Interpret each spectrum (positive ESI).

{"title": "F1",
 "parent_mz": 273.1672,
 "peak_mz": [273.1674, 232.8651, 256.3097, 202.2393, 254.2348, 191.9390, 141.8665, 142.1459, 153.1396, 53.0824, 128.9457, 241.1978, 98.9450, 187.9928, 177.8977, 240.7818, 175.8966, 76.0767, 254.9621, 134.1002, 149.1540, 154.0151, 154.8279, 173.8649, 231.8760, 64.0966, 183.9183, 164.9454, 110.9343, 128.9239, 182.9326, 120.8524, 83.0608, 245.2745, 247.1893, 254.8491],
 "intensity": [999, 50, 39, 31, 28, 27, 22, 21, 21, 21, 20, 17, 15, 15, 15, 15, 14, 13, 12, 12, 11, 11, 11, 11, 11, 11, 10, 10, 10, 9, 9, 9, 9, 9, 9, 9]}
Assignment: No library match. Formula: undetermined. Observed at 7.6 min. CE 15.

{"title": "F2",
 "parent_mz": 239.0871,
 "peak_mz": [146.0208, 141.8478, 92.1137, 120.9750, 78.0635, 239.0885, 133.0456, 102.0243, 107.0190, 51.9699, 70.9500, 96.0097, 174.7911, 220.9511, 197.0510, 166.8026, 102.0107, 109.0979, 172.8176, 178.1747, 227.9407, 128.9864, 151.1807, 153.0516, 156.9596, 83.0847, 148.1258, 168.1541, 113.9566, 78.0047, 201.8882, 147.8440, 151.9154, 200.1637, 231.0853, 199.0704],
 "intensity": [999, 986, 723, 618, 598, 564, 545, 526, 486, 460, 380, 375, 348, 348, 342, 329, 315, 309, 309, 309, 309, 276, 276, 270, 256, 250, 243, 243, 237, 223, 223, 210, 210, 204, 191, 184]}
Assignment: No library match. Formula: undetermined. Observed at 7.7 min. CE 15.

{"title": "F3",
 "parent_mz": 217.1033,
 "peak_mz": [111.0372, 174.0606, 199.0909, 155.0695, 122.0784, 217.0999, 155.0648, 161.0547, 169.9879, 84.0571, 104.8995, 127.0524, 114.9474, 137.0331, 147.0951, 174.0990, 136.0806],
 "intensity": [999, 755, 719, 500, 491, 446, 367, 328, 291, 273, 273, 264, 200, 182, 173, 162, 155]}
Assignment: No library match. Formula: undetermined. Mass differences fit H2O to 199.0909, HNCO to 174.0990. Observed at 7.9 min. CE 15.

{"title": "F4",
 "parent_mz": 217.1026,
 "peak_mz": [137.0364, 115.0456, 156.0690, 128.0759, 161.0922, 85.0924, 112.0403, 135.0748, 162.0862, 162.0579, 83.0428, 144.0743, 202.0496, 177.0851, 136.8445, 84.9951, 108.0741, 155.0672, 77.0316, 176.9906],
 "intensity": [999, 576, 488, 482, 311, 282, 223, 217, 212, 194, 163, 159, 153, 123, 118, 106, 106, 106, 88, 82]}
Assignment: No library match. Formula: undetermined. Observed at 8.0 min. CE 15.

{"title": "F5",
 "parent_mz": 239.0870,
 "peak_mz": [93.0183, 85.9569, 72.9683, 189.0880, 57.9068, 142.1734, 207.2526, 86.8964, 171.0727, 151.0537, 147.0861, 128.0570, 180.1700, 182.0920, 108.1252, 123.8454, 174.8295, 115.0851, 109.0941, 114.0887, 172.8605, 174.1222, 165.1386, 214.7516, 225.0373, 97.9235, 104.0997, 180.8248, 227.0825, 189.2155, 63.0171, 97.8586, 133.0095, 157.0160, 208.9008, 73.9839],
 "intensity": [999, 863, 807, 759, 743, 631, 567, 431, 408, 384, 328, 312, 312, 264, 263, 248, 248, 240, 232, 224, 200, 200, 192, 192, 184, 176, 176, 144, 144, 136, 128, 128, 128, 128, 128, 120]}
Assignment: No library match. Formula: undetermined. Observed at 8.0 min. CE 15.

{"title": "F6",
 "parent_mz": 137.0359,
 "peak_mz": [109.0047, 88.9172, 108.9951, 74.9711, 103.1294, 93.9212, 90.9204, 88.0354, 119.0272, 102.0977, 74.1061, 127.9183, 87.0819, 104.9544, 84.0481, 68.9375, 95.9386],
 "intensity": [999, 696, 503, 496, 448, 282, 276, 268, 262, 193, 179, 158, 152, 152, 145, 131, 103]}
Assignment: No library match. Formula: undetermined. Mass differences fit C2H4 to 109.0047. Observed at 8.3 min. CE 15.

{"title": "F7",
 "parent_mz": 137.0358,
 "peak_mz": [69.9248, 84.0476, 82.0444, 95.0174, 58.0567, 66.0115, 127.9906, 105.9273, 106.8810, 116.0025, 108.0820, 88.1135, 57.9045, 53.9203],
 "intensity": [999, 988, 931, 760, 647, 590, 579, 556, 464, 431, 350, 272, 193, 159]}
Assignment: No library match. Formula: undetermined. Observed at 8.4 min. CE 15.

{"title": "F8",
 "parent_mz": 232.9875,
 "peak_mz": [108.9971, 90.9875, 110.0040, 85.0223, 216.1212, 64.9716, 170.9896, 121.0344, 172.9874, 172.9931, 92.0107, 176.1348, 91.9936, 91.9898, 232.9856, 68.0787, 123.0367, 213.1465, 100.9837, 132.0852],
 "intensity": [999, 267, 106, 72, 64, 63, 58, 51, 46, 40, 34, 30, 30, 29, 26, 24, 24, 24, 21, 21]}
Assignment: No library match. Tentative formulas, best first: C6H6ClN4O2S+ 0.11. Observed at 8.6 min. CE 15.

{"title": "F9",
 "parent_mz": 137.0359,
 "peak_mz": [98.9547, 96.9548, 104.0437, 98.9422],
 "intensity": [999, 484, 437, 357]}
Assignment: Tentative composition C4H10O3P+. Much of the strong signal is not assigned to this ion. Observed at 8.6 min. CE 15.

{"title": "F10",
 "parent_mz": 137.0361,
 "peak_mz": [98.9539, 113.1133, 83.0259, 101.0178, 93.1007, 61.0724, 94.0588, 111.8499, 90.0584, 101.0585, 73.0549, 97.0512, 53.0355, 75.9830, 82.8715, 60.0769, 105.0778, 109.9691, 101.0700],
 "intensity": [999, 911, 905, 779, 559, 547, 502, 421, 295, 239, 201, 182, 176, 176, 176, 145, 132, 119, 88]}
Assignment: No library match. Formula: undetermined. Mass differences fit HCl to 101.0585. Observed at 8.7 min. CE 15.

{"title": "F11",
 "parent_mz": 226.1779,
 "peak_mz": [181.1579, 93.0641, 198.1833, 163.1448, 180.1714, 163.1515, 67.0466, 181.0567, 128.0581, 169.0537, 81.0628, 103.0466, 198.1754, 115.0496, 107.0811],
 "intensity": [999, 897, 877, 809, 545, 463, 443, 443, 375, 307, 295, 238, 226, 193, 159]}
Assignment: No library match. Formula: undetermined. Mass differences fit CO to 198.1833, CH3NO to 181.1579, CH2O2 to 180.1714. Observed at 9.1 min. CE 15.

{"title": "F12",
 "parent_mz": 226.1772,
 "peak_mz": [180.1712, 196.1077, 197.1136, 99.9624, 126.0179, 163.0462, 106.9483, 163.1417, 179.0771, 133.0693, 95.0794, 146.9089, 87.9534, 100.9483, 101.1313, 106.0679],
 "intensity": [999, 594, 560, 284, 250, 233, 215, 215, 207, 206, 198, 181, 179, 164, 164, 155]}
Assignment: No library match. Formula: undetermined. Mass differences fit CH2O2 to 180.1712. Observed at 9.1 min. CE 15.

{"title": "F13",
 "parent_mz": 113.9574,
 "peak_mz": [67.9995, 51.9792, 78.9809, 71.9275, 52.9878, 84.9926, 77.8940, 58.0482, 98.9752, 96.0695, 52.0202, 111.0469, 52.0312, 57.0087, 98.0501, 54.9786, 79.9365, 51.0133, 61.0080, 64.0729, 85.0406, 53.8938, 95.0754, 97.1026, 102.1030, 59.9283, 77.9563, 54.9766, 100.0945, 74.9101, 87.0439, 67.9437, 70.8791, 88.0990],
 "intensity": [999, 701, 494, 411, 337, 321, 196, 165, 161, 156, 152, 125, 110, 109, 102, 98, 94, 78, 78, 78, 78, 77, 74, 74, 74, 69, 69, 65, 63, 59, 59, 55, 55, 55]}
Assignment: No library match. Formula: undetermined. Observed at 9.1 min. CE 15.

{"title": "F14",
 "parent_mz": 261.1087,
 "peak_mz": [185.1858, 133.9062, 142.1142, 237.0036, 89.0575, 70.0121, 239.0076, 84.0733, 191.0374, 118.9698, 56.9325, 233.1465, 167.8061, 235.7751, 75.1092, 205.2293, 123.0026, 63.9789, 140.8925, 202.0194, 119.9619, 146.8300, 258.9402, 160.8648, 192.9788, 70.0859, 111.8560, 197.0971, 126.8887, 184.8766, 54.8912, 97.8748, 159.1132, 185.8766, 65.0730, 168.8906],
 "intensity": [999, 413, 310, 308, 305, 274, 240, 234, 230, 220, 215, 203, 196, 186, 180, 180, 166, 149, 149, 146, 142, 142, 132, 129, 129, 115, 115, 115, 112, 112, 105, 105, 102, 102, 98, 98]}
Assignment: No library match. Formula: undetermined. Observed at 9.5 min. CE 15.

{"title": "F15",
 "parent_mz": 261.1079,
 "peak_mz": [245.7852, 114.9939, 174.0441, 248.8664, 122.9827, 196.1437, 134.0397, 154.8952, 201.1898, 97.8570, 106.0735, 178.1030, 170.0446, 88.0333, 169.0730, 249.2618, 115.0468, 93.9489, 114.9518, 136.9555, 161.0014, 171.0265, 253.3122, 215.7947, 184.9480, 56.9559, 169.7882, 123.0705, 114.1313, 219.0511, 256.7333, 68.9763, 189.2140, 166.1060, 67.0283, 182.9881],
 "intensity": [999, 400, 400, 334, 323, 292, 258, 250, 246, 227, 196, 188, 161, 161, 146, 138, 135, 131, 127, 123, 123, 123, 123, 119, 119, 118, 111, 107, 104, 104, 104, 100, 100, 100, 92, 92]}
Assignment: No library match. Formula: undetermined. Mass differences fit C3H9NO2 to 170.0446. Observed at 9.6 min. CE 15.

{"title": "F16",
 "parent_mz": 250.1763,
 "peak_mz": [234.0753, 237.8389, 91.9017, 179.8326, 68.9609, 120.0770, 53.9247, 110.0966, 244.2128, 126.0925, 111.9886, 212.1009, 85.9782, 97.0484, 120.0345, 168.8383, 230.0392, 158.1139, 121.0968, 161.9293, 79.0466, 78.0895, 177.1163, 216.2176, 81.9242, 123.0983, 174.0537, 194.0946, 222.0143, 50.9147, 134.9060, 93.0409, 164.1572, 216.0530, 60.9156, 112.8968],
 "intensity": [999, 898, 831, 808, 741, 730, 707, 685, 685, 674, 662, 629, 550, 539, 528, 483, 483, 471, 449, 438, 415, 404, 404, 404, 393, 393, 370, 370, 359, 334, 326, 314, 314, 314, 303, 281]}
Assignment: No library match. Formula: undetermined. Observed at 9.7 min. CE 15.

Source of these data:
Mass spectrometer: Waters SYNAPT G2-S
